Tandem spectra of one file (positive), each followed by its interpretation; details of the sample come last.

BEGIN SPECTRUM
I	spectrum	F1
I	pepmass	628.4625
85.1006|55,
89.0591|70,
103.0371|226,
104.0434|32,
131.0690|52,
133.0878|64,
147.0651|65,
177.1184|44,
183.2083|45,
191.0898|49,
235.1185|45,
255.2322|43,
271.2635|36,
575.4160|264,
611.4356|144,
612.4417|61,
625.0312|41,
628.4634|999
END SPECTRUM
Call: Mass differences fit NH3 to 611.4356. Ion formula C31H66NO11+; adduct and structure open. This scan alone may not settle the call. It comes off at 417 s.

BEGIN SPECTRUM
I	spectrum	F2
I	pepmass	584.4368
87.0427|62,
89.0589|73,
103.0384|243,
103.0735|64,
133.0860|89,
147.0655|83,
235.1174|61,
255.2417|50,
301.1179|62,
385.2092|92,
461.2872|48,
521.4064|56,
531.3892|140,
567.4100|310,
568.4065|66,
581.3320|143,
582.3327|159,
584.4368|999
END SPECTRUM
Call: Mass differences fit NH3 to 567.4100. Tentative composition C29H62NO10+. It comes off at 418 s.

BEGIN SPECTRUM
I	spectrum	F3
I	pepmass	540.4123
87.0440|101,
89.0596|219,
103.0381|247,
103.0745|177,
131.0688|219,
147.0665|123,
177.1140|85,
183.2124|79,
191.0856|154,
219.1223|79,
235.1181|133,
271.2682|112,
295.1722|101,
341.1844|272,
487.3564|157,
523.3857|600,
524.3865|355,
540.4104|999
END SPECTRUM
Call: Fragments with one fitting formula: 103.0745 C5H11O2+, 103.0381 C4H7O3+, 89.0596 C4H9O2+, 87.0440 C4H7O2+. Possible markers: 89.0596 (polyethylene glycol unit). No confident formula. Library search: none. It comes off at 419 s.

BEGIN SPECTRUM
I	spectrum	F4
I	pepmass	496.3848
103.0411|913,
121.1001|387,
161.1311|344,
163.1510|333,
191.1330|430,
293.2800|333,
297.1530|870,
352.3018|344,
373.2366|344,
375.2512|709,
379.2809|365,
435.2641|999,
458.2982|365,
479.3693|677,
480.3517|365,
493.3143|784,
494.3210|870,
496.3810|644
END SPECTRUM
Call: No confident formula. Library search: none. It comes off at 420 s.

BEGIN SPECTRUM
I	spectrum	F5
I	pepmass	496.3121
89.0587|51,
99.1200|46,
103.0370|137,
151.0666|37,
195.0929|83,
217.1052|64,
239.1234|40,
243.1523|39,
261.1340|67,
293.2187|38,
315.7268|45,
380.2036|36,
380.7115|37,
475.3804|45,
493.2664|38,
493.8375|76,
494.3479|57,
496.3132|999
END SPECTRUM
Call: No confident formula. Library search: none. It comes off at 445 s.

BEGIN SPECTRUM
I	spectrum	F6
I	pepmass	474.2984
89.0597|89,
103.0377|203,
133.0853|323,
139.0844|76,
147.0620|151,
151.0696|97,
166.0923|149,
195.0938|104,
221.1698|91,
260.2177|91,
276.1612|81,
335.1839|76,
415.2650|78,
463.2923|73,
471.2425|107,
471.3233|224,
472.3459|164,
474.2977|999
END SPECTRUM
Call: Fragments with one fitting formula: 133.0853 C6H13O3+, 89.0597 C4H9O2+. Possible markers: 133.0853 (polyethylene glycol unit), 89.0597 (polyethylene glycol unit). No confident formula. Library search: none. It comes off at 445 s.

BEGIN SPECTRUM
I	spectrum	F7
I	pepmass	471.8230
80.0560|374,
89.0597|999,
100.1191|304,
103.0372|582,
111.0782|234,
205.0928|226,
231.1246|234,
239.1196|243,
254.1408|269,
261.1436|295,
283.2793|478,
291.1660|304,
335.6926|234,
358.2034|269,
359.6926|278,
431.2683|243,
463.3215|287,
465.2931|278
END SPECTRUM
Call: Fragments with one fitting formula: 89.0597 C4H9O2+. Possible markers: 89.0597 (polyethylene glycol unit). No confident formula. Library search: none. It comes off at 446 s.

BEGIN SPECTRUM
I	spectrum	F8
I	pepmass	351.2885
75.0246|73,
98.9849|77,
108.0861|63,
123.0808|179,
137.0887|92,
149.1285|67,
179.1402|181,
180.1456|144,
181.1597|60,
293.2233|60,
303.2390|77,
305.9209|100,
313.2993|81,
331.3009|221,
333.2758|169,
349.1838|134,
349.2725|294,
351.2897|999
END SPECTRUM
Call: Mass differences fit H2O to 333.2758. Tentative composition C22H39O3+. It comes off at 474 s.

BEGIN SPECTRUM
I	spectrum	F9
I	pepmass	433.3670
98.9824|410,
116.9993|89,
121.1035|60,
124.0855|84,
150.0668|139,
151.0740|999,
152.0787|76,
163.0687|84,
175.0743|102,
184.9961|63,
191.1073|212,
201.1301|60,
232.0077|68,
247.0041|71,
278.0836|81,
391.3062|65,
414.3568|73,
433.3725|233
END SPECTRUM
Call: Tentative composition C28H49O3+. It comes off at 478 s.
Structure candidates for C28H48O3 [M+H]+, most likely first: 13'-Hydroxy-gamma-tocopherol, Cc1c(O)cc2c(c1C)OC(C)(CCCC(C)CCCC(C)CCCC(C)CO)CC2 19%; none of these 81%

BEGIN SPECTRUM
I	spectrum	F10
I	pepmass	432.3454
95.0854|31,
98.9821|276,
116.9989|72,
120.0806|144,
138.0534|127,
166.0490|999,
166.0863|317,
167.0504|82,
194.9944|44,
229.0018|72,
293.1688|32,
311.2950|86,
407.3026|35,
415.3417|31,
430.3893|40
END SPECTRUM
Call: Ion formula C27H46NO3+; adduct and structure open. This scan alone may not settle the call. It comes off at 484 s.

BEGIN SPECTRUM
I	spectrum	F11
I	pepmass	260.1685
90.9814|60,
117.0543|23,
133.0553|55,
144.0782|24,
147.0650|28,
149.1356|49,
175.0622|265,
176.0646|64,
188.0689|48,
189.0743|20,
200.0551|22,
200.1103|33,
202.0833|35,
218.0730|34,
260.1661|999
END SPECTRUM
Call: No confident formula. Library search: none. It comes off at 544 s.

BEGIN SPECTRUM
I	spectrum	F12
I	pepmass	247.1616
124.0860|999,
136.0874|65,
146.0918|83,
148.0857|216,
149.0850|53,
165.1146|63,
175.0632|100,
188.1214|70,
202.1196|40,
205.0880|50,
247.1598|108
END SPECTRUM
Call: The ion at 124.0860 would be the monomer if this is a proton-bound dimer. Fragments with one fitting formula: 124.0860 C6H10N3+. No confident formula. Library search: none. It comes off at 562 s.

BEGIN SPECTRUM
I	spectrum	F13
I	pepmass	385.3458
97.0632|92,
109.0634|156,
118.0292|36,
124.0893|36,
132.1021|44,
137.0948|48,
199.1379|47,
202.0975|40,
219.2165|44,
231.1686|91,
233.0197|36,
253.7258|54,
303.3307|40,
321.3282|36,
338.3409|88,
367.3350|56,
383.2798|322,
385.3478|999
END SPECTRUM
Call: Mass differences fit H2O to 367.3350, CH2O2 + H2O to 321.3282. No confident formula. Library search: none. It comes off at 567 s.

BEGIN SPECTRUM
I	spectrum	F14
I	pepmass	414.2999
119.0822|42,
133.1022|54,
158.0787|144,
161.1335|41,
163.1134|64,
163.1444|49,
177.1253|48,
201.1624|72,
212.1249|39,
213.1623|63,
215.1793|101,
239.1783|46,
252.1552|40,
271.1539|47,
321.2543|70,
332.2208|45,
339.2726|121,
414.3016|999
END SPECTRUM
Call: No confident formula. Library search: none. It comes off at 573 s.

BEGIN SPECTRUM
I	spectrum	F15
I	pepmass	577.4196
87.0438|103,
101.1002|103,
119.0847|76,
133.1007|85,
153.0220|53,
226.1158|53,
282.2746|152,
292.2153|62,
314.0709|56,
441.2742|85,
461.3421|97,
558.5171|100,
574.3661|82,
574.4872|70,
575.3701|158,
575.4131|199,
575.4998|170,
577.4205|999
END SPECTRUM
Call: Fragments with one fitting formula: 133.1007 C10H13+, 119.0847 C9H11+, 87.0438 C4H7O2+. No confident formula. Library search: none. It comes off at 579 s.

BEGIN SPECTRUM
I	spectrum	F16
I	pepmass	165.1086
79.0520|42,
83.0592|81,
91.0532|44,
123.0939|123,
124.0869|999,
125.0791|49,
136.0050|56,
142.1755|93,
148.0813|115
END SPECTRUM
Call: Mass differences fit NH3 to 148.0813. No confident formula. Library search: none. It comes off at 587 s.

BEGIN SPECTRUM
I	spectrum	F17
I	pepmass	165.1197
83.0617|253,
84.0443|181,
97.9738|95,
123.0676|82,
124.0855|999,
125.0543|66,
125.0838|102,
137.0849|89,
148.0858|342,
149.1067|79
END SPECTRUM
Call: No confident formula. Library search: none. It comes off at 597 s.

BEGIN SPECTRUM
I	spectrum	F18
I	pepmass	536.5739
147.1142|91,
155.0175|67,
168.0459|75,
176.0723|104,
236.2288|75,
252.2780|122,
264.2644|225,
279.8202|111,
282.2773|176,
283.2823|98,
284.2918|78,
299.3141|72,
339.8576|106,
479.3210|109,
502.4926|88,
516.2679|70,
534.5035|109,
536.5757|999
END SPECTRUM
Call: Tentative composition C36H74NO+. This scan alone may not settle the call. It comes off at 597 s.

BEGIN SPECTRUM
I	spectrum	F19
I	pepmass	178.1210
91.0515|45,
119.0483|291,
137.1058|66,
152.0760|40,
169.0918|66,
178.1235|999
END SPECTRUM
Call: Mass differences fit C3H9N to 119.0483. Fragments with one fitting formula: 119.0483 C8H7O+. No confident formula. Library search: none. It comes off at 600 s.

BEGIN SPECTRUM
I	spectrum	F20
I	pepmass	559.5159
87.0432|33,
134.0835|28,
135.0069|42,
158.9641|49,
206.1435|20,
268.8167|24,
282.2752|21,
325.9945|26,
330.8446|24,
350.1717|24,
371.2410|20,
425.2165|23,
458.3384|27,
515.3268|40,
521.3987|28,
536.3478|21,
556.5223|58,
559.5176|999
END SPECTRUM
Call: Tentative composition C34H68N2NaO2+. Another ion of the same compound would help confirm this. It comes off at 630 s.

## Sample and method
Organism: Homo sapiens
Instrument: maXis
Study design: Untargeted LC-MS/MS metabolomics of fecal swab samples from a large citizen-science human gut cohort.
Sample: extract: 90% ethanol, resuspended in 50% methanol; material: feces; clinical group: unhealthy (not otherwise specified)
Title: AmericanGut3K dataset
